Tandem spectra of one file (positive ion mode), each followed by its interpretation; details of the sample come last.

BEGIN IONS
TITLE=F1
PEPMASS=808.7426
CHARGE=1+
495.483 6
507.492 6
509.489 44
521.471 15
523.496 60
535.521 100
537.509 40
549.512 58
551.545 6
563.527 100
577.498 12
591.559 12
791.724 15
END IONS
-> Tentative composition C50H98NO6+. Retention time: 27.6 min.

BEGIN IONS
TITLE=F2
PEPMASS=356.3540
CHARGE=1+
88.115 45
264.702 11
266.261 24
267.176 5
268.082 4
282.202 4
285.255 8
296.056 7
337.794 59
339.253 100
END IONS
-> The ion is C22H46NO2+. Some main peaks are unassigned, so the spectrum may be mixed. Retention time: 27.2 min.

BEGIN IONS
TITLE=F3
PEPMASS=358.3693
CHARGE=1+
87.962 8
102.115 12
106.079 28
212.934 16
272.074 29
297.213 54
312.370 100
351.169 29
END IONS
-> Tentative composition C22H48NO2+. Some main peaks are unassigned, so the spectrum may be mixed. Retention time: 26.8 min.

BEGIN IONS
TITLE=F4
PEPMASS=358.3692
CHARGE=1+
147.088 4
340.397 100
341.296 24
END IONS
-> The ion is C22H48NO2+. Some main peaks are unassigned, so the spectrum may be mixed. Retention time: 27.6 min.

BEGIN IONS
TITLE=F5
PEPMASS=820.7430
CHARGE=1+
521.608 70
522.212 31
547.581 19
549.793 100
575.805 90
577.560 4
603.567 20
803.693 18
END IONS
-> Tentative composition C51H98NO6+. Some main peaks are unassigned, so the spectrum may be mixed. Retention time: 27.3 min.

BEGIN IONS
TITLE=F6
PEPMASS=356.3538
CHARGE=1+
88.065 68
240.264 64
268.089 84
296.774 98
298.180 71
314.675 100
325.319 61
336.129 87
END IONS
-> The ion is C22H46NO2+. Some main peaks are unassigned, so the spectrum may be mixed. Retention time: 27.1 min.

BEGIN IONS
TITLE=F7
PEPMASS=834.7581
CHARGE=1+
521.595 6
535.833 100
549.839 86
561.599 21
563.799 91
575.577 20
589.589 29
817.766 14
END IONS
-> Tentative composition C52H100NO6+. Some main peaks are unassigned, so the spectrum may be mixed. Retention time: 27.5 min.

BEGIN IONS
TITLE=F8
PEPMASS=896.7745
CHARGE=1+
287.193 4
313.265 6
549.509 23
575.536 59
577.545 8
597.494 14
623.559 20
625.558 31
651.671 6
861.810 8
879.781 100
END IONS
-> Tentative composition C57H102NO6+. Retention time: 27.3 min.

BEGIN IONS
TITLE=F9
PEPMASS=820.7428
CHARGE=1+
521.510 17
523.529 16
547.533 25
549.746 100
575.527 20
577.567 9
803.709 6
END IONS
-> Tentative composition C51H98NO6+. Some main peaks are unassigned, so the spectrum may be mixed. Retention time: 27.4 min.

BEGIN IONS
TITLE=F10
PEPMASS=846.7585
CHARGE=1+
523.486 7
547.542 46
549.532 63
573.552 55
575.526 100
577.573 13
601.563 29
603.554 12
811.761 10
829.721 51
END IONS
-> Tentative composition C53H100NO6+. Retention time: 27.4 min.

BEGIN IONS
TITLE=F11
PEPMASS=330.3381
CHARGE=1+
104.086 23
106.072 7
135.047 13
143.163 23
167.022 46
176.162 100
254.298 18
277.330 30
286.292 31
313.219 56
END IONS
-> Tentative composition C20H44NO2+. Some main peaks are unassigned, so the spectrum may be mixed. Retention time: 27.1 min.

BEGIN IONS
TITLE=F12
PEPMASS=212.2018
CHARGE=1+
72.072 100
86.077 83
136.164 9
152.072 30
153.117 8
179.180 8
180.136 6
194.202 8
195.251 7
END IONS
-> Tentative composition C13H26NO+. This scan alone may not settle the call. Some main peaks are unassigned, so the spectrum may be mixed. Retention time: 26.7 min.

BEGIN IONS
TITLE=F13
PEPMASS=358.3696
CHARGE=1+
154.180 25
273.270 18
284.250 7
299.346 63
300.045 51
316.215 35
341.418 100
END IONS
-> Tentative composition C22H48NO2+. Retention time: 27.2 min.

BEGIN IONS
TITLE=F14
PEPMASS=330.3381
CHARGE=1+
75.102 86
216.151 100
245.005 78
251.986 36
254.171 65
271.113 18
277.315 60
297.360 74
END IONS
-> Tentative composition C20H44NO2+. Some main peaks are unassigned, so the spectrum may be mixed. Retention time: 26.6 min.

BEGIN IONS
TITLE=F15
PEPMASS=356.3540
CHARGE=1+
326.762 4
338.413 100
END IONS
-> The ion is C22H46NO2+. Some main peaks are unassigned, so the spectrum may be mixed. Retention time: 27.4 min.

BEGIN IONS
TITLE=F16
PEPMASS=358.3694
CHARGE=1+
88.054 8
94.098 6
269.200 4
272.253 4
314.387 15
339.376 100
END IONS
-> Tentative composition C22H48NO2+. Retention time: 27.1 min.

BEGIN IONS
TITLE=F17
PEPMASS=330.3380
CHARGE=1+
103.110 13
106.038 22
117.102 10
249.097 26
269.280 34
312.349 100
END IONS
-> Tentative composition C20H44NO2+. Some main peaks are unassigned, so the spectrum may be mixed. Retention time: 26.8 min.

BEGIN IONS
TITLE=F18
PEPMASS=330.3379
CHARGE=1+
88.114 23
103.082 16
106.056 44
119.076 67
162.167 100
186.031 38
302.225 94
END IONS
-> Tentative composition C20H44NO2+. Some main peaks are unassigned, so the spectrum may be mixed. Retention time: 27.6 min.

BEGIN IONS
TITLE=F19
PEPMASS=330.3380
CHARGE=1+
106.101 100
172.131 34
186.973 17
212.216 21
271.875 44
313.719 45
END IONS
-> Tentative composition C20H44NO2+. Some main peaks are unassigned, so the spectrum may be mixed. Retention time: 26.9 min.

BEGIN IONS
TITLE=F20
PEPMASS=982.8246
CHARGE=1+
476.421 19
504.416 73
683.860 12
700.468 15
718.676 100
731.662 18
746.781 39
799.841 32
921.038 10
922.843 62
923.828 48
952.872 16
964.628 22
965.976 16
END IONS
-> The ion is C58H113NO8P+. This ion alone may not settle the call. Retention time: 27.3 min.

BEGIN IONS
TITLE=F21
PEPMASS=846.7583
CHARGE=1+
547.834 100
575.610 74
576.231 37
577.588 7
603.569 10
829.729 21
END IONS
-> Tentative composition C53H100NO6+. Some main peaks are unassigned, so the spectrum may be mixed. Retention time: 27.3 min.

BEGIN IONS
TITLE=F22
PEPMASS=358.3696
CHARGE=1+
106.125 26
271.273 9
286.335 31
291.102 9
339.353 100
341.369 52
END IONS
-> Tentative composition C22H48NO2+. Retention time: 27.4 min.

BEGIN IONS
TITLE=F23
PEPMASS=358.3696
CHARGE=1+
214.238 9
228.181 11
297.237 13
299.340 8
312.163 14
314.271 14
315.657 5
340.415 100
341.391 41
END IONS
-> Tentative composition C22H48NO2+. Some main peaks are unassigned, so the spectrum may be mixed. Retention time: 26.6 min.

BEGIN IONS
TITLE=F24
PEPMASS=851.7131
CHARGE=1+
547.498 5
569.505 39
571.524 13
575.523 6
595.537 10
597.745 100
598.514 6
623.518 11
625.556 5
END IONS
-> The ion is C53H96NaO6+. This scan alone may not settle the call. Some main peaks are unassigned, so the spectrum may be mixed. Retention time: 27.3 min.

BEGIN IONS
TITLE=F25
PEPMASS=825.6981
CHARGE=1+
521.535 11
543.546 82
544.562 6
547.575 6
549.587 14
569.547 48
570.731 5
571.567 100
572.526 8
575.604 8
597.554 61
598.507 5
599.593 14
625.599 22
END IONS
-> The ion is C51H94NaO6+. This scan alone may not settle the call. Retention time: 27.3 min.

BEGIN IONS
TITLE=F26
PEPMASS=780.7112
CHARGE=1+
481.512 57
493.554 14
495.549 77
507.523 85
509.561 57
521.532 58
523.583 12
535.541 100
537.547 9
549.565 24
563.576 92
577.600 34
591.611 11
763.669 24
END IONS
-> Tentative composition C48H94NO6+. Retention time: 27.0 min.

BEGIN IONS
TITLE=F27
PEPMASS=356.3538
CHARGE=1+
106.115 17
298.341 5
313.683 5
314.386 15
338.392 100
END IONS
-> The ion is C22H46NO2+. Some main peaks are unassigned, so the spectrum may be mixed. Retention time: 26.9 min.

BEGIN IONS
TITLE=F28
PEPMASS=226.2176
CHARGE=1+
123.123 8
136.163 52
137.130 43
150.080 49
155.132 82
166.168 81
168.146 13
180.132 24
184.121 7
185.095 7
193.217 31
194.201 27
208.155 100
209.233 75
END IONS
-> Tentative composition C14H28NO+. This scan alone may not settle the call. Some main peaks are unassigned, so the spectrum may be mixed. Retention time: 27.2 min.

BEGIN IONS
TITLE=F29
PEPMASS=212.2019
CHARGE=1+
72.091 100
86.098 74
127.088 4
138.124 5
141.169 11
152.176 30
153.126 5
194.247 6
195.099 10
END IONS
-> The ion is C13H26NO+. This scan alone may not settle the call. Some main peaks are unassigned, so the spectrum may be mixed. Retention time: 27.1 min.

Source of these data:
Organism or sample type: Homo sapiens
MS platform: LTQ Orbitrap Velos
Strain: HEK293T
Treatment: viral protein NSP5 plasmid
Time: 48 h
Material: cells
Study: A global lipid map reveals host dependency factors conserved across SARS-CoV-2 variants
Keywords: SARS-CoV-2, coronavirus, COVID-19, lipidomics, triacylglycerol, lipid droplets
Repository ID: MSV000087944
